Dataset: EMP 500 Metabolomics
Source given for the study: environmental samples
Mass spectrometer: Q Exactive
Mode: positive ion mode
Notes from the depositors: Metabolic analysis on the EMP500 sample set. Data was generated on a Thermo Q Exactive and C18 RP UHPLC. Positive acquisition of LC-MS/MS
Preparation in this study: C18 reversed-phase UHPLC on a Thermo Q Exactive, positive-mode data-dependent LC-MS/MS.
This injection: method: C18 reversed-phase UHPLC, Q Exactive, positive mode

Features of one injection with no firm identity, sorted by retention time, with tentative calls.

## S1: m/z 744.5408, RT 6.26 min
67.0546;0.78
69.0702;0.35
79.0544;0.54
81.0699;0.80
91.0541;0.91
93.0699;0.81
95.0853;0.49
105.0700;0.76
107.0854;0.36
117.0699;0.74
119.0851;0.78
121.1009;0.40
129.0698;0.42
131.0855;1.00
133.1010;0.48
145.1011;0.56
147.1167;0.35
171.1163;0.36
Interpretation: Formula candidates: C44H74NO8+, score 0.66. The first would be C44H73NO8 as [M+H]+. If C44H74NO8+: peaks explained: 171.1163 C13H15+, 147.1167 C11H15+, 145.1011 C11H13+, 133.1010 C10H13+, 131.0855 C10H11+, 129.0698 C10H9+, 121.1009 C9H13+, 119.0851 C9H11+, 117.0699 C9H9+, 107.0854 C8H11+, 105.0700 C8H9+, 95.0853 C7H11+, 93.0699 C7H9+, 91.0541 C7H7+, 81.0699 C6H9+, 79.0544 C6H7+, 69.0702 C5H9+, 67.0546 C5H7+.

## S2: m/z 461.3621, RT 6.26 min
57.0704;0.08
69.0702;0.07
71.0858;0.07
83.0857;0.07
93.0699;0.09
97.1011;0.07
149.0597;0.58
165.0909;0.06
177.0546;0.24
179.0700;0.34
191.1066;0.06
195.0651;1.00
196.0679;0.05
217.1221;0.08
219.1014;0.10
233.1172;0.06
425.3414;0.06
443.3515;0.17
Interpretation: Ion formula probably C29H49O4+. Class: Prenol lipids. (p = 0.86).
Assigned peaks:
m/z 57.0704 C4H9+
m/z 69.0702 C5H9+
m/z 71.0858 C5H11+
m/z 83.0857 C6H11+
m/z 93.0699 C7H9+
m/z 97.1011 C7H13+
m/z 149.0597 C9H9O2+
m/z 165.0909 C10H13O2+
m/z 177.0546 C10H9O3+
m/z 179.0700 C10H11O3+
m/z 191.1066 C12H15O2+
m/z 195.0651 C10H11O4+
m/z 217.1221 C14H17O2+
m/z 219.1014 C13H15O3+
m/z 233.1172 C14H17O3+
m/z 425.3414 C29H45O2+
m/z 443.3515 C29H47O3+

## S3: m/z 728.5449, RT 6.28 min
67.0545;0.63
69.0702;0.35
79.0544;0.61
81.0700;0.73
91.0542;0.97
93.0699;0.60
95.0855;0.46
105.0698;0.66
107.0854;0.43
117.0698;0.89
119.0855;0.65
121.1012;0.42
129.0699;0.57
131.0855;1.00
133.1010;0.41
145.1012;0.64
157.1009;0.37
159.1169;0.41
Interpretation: Ion formula probably C44H74NO7+. (p = 0.53).
Assigned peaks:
m/z 67.0545 C5H7+
m/z 69.0702 C5H9+
m/z 79.0544 C6H7+
m/z 81.0700 C6H9+
m/z 91.0542 C7H7+
m/z 93.0699 C7H9+
m/z 95.0855 C7H11+
m/z 105.0698 C8H9+
m/z 107.0854 C8H11+
m/z 117.0698 C9H9+
m/z 119.0855 C9H11+
m/z 121.1012 C9H13+
m/z 129.0699 C10H9+
m/z 131.0855 C10H11+
m/z 133.1010 C10H13+
m/z 145.1012 C11H13+
m/z 157.1009 C12H13+
m/z 159.1169 C12H15+

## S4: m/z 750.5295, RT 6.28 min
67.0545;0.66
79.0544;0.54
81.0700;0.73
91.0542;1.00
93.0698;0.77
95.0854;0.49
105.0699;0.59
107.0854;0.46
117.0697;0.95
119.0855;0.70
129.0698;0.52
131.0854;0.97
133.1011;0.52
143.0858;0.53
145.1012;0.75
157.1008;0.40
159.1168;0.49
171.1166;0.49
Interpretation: Formula candidates: C46H72NO7+, score 0.42; C39H77NO10P+, score 0.12. Fragments with one fitting formula: 171.1166 C13H15+, 159.1168 C12H15+, 157.1008 C12H13+, 145.1012 C11H13+, 143.0858 C11H11+, 133.1011 C10H13+, 131.0854 C10H11+, 129.0698 C10H9+, 119.0855 C9H11+, 117.0697 C9H9+, 107.0854 C8H11+, 105.0699 C8H9+, 95.0854 C7H11+, 93.0698 C7H9+, 91.0542 C7H7+, 81.0700 C6H9+, 79.0544 C6H7+, 67.0545 C5H7+.

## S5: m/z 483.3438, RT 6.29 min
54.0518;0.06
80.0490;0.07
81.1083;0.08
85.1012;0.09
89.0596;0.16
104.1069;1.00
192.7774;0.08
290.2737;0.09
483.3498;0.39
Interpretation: Ion formula probably C29H48NaO4+. This ion alone may not settle the call. Some main peaks are unassigned, so the spectrum may be mixed.

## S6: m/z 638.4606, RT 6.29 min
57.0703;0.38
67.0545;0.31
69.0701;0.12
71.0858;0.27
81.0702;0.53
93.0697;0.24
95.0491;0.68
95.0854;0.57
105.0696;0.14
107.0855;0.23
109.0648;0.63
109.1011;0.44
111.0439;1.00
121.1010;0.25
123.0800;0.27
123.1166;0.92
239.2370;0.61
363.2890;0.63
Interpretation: Likely formula C36H60O8 ([M+NH4]+, ion C36H64NO8+). (p = 0.81).
Assigned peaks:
m/z 57.0703 C4H9+
m/z 67.0545 C5H7+
m/z 69.0701 C5H9+
m/z 71.0858 C5H11+
m/z 81.0702 C6H9+
m/z 93.0697 C7H9+
m/z 95.0491 C6H7O+
m/z 95.0854 C7H11+
m/z 105.0696 C8H9+
m/z 107.0855 C8H11+
m/z 109.0648 C7H9O+
m/z 109.1011 C8H13+
m/z 111.0439 C6H7O2+
m/z 121.1010 C9H13+
m/z 123.0800 C8H11O+
m/z 123.1166 C9H15+
m/z 239.2370 C16H31O+
m/z 363.2890 C23H39O3+

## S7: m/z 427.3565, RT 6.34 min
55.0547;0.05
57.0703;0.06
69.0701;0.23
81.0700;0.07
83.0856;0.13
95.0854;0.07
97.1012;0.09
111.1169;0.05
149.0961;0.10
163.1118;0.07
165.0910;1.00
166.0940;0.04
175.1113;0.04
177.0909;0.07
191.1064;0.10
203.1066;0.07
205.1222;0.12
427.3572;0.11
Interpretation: Likely formula C29H46O2 ([M+H]+, ion C29H47O2+). (p = 0.84).
Assigned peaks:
m/z 55.0547 C4H7+
m/z 57.0703 C4H9+
m/z 69.0701 C5H9+
m/z 81.0700 C6H9+
m/z 83.0856 C6H11+
m/z 95.0854 C7H11+
m/z 97.1012 C7H13+
m/z 111.1169 C8H15+
m/z 149.0961 C10H13O+
m/z 163.1118 C11H15O+
m/z 165.0910 C10H13O2+
m/z 175.1113 C12H15O+
m/z 177.0909 C11H13O2+
m/z 191.1064 C12H15O2+
m/z 203.1066 C13H15O2+
m/z 205.1222 C13H17O2+
m/z 427.3572 C29H47O2+ (precursor)
Chance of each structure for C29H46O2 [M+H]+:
CC(C)=CCCC(C)=CCCC(C)CCCC1(C)CCc2c(C)c(O)c(C)c(C)c2O1, p=0.49
other, p=0.51

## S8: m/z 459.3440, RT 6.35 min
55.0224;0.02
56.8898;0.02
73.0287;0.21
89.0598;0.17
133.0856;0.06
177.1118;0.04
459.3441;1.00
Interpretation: Fragments with one fitting formula: 89.0598 C4H9O2+, 73.0287 C3H5O2+.

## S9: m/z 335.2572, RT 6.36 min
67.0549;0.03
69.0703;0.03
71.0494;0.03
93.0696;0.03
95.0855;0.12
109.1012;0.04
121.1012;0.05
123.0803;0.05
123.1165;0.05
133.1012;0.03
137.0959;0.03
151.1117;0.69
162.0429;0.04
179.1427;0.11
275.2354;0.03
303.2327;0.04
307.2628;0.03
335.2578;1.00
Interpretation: Likely formula C21H34O3 ([M+H]+, ion C21H35O3+). (p = 0.81).
Assigned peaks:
m/z 67.0549 C5H7+
m/z 69.0703 C5H9+
m/z 71.0494 C4H7O+
m/z 93.0696 C7H9+
m/z 95.0855 C7H11+
m/z 109.1012 C8H13+
m/z 121.1012 C9H13+
m/z 123.0803 C8H11O+
m/z 123.1165 C9H15+
m/z 133.1012 C10H13+
m/z 151.1117 C10H15O+
m/z 179.1427 C12H19O+
m/z 275.2354 C19H31O+
m/z 303.2327 C20H31O2+
m/z 335.2578 C21H35O3+ (precursor)
Chance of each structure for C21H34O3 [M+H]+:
CCCc1oc(C=CCCCCCCCCC(=O)OC)c(C)c1C (in silico), p=0.16
COC(=O)CC(C)CCC1(C)C2=C(CCC1C)C(C)(C)C(=O)CC2, p=0.03
other, p=0.81

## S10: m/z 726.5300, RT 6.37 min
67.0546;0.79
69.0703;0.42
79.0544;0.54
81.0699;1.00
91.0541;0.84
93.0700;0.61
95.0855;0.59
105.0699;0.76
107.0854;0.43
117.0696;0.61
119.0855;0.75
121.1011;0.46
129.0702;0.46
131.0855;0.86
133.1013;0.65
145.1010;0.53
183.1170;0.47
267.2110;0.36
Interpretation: Formula candidates: C44H72NO7+, score 0.77. The first would be C44H71NO7 as [M+H]+. If C44H72NO7+: peaks explained: 267.2110 C20H27+, 183.1170 C14H15+, 145.1010 C11H13+, 133.1013 C10H13+, 131.0855 C10H11+, 129.0702 C10H9+, 121.1011 C9H13+, 119.0855 C9H11+, 117.0696 C9H9+, 107.0854 C8H11+, 105.0699 C8H9+, 95.0855 C7H11+, 93.0700 C7H9+, 91.0541 C7H7+, 81.0699 C6H9+, 79.0544 C6H7+, 69.0703 C5H9+, 67.0546 C5H7+.

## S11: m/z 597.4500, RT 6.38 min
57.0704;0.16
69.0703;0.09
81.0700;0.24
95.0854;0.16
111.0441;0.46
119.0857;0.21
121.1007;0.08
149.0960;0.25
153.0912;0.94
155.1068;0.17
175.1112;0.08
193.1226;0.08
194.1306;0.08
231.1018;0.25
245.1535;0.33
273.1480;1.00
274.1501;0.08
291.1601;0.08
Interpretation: Formula candidates: C38H61O5+, score 0.81. If C38H61O5+: fragment formulas: 291.1601 C17H23O4+, 273.1480 C17H21O3+, 245.1535 C16H21O2+, 231.1018 C14H15O3+, 193.1226 C12H17O2+, 175.1112 C12H15O+, 155.1068 C9H15O2+, 153.0912 C9H13O2+, 149.0960 C10H13O+, 121.1007 C9H13+, 119.0857 C9H11+, 111.0441 C6H7O2+, 95.0854 C7H11+, 81.0700 C6H9+, 69.0703 C5H9+, 57.0704 C4H9+.

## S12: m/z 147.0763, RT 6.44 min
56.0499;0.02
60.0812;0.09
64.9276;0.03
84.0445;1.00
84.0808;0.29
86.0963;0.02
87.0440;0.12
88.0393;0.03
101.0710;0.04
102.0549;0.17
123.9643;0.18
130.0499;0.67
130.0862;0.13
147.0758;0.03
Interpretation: [M+H]+ of C5H10N2O3; best candidate, uncertain: Glutamine, NC(=O)CCC(N)C(=O)O. (p = 0.61).
Assigned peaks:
m/z 60.0812 C3H10N+
m/z 84.0445 C4H6NO+
m/z 87.0440 C4H7O2+
m/z 102.0549 C4H8NO2+
m/z 130.0499 C5H8NO3+
m/z 147.0758 C5H11N2O3+ (precursor)
Chance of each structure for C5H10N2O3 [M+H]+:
Glutamine, NC(=O)CCC(N)C(=O)O, p=0.61
other, p=0.39

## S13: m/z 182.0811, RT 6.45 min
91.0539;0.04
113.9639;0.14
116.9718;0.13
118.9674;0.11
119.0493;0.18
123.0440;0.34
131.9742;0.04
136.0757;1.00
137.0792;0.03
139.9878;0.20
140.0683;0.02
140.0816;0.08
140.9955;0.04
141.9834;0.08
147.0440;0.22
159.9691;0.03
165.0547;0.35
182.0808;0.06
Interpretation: Ion formula probably C9H12NO3+. May be an in-source fragment. (p = 0.80).
Assigned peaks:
m/z 119.0493 C8H7O+
m/z 123.0440 C7H7O2+
m/z 136.0757 C8H10NO+
m/z 147.0440 C9H7O2+
m/z 165.0547 C9H9O3+
m/z 182.0808 C9H12NO3+ (precursor)

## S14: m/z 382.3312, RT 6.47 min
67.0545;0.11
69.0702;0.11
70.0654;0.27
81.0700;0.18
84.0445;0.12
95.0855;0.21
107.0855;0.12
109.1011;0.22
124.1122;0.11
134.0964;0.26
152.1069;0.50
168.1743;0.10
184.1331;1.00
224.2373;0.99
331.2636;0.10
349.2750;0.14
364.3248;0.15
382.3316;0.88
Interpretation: Likely formula C23H43NO3 ([M+H]+, ion C23H44NO3+). (p = 0.76).
Assigned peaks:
m/z 67.0545 C5H7+
m/z 69.0702 C5H9+
m/z 70.0654 C4H8N+
m/z 81.0700 C6H9+
m/z 84.0445 C4H6NO+
m/z 95.0855 C7H11+
m/z 107.0855 C8H11+
m/z 109.1011 C8H13+
m/z 124.1122 C8H14N+
m/z 134.0964 C9H12N+
m/z 152.1069 C9H14NO+
m/z 168.1743 C11H22N+
m/z 184.1331 C10H18NO2+
m/z 224.2373 C15H30N+
m/z 382.3316 C23H44NO3+ (precursor)

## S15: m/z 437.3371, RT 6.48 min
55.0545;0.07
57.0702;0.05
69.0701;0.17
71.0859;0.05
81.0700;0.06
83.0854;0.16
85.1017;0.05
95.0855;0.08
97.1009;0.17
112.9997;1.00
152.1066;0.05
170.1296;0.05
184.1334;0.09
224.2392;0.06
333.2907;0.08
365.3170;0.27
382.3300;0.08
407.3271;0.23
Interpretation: Precursor loses CH2O to 407.3271. Fragments with one fitting formula: 97.1009 C7H13+, 95.0855 C7H11+, 83.0854 C6H11+, 81.0700 C6H9+, 71.0859 C5H11+, 69.0701 C5H9+, 57.0702 C4H9+, 55.0545 C4H7+.

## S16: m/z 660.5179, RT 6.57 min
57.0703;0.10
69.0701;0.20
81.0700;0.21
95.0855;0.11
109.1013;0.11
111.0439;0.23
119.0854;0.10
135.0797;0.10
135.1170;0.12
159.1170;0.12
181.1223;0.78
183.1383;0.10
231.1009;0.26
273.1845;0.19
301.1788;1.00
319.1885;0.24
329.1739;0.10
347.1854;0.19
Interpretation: Ion formula probably C40H70NO6+. (p = 0.59).
Assigned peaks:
m/z 57.0703 C4H9+
m/z 69.0701 C5H9+
m/z 81.0700 C6H9+
m/z 95.0855 C7H11+
m/z 109.1013 C8H13+
m/z 111.0439 C6H7O2+
m/z 119.0854 C9H11+
m/z 135.0797 C9H11O+
m/z 135.1170 C10H15+
m/z 159.1170 C12H15+
m/z 181.1223 C11H17O2+
m/z 183.1383 C11H19O2+
m/z 231.1009 C14H15O3+
m/z 273.1845 C18H25O2+
m/z 301.1788 C19H25O3+
m/z 319.1885 C19H27O4+
m/z 329.1739 C20H25O4+
m/z 347.1854 C20H27O5+
Chance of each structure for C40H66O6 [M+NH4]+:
Cc1c(C)c2c(c(C)c1OCC(=O)CC(CCC(=O)C(C)C)C(=O)O)CCC(C)(CCCC(C)CCCC(C)CCCC(C)C)O2, p=0.11
other, p=0.89

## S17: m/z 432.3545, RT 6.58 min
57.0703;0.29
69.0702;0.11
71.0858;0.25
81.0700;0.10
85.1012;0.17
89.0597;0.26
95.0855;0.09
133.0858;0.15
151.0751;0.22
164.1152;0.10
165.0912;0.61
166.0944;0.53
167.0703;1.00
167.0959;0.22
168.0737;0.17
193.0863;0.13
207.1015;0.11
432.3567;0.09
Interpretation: Ion formula probably C28H47O3+. The selected precursor is its M+1 isotope peak. (p = 0.63)

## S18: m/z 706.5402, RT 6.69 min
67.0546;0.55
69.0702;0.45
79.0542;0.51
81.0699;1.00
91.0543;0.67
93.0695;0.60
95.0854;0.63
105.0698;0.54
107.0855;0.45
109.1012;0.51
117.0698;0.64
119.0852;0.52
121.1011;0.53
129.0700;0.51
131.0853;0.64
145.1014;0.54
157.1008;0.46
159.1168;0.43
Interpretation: Formula candidates: C45H72NO5+, score 0.54; C38H77NO8P+, score 0.14. The first would be C45H68O5 as [M+NH4]+. If C45H72NO5+: peaks explained: 159.1168 C12H15+, 157.1008 C12H13+, 145.1014 C11H13+, 131.0853 C10H11+, 129.0700 C10H9+, 121.1011 C9H13+, 119.0852 C9H11+, 117.0698 C9H9+, 109.1012 C8H13+, 107.0855 C8H11+, 105.0698 C8H9+, 95.0854 C7H11+, 93.0695 C7H9+, 91.0543 C7H7+, 81.0699 C6H9+, 79.0542 C6H7+, 69.0702 C5H9+, 67.0546 C5H7+.

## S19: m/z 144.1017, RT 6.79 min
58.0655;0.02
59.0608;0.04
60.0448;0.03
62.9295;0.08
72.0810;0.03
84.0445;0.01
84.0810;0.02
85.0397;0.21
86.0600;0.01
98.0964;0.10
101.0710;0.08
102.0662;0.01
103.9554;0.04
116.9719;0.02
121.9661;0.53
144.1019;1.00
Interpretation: Ion formula probably C7H14NO2+.

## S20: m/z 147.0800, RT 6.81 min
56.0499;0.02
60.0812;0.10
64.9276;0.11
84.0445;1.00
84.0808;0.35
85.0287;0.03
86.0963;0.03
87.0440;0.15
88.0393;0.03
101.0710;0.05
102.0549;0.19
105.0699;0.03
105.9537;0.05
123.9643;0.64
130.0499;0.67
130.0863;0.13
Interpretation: Fragments with one fitting formula: 84.0808 C5H10N+.

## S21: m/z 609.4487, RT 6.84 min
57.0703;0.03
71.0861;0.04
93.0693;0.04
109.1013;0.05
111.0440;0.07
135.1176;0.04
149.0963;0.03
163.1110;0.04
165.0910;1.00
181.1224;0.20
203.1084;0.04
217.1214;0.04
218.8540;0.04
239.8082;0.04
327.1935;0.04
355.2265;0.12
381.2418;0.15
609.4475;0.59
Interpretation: Formula candidates: C39H61O5+, score 0.33.

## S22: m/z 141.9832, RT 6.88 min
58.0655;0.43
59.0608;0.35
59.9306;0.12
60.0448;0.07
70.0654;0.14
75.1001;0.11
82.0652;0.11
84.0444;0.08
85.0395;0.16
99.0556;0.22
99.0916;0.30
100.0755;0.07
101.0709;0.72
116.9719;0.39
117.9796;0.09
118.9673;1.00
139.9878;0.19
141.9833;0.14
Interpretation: Likely inorganic or metal-containing ion. (p = 0.80)

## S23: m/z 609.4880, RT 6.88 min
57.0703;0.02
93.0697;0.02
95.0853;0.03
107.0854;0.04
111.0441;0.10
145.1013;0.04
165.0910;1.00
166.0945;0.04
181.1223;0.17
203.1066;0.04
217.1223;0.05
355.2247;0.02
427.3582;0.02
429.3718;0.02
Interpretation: Formula candidates: C40H65O4+, score 0.64. If C40H65O4+: main product ions: 217.1223 C14H17O2+, 203.1066 C13H15O2+, 181.1223 C11H17O2+, 165.0910 C10H13O2+, 111.0441 C6H7O2+.

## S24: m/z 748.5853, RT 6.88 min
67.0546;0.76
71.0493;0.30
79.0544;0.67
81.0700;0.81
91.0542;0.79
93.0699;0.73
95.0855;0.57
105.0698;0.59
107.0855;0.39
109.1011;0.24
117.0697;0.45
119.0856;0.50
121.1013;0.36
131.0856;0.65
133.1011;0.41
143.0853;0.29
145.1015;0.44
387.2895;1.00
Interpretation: Formula candidates: C41H83NO8P+, score 0.70. The first would be C41H82NO8P as [M+H]+. If C41H83NO8P+: fragments: 387.2895 C25H39O3+, 145.1015 C11H13+, 143.0853 C11H11+, 133.1011 C10H13+, 131.0856 C10H11+, 121.1013 C9H13+, 119.0856 C9H11+, 117.0697 C9H9+, 109.1011 C8H13+, 107.0855 C8H11+, 105.0698 C8H9+, 95.0855 C7H11+, 93.0699 C7H9+, 91.0542 C7H7+, 81.0700 C6H9+, 79.0544 C6H7+, 71.0493 C4H7O+, 67.0546 C5H7+.

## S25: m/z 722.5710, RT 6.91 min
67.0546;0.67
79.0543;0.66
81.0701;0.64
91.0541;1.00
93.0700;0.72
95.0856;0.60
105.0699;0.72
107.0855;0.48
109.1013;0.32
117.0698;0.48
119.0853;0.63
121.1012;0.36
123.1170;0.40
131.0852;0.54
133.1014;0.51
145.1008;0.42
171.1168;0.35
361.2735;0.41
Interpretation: Formula candidates: C46H76NO5+, score 0.53. The first would be C46H72O5 as [M+NH4]+. If C46H76NO5+: fragments: 361.2735 C23H37O3+, 171.1168 C13H15+, 145.1008 C11H13+, 133.1014 C10H13+, 131.0852 C10H11+, 123.1170 C9H15+, 121.1012 C9H13+, 119.0853 C9H11+, 117.0698 C9H9+, 109.1013 C8H13+, 107.0855 C8H11+, 105.0699 C8H9+, 95.0856 C7H11+, 93.0700 C7H9+, 91.0541 C7H7+, 81.0701 C6H9+, 79.0543 C6H7+, 67.0546 C5H7+.
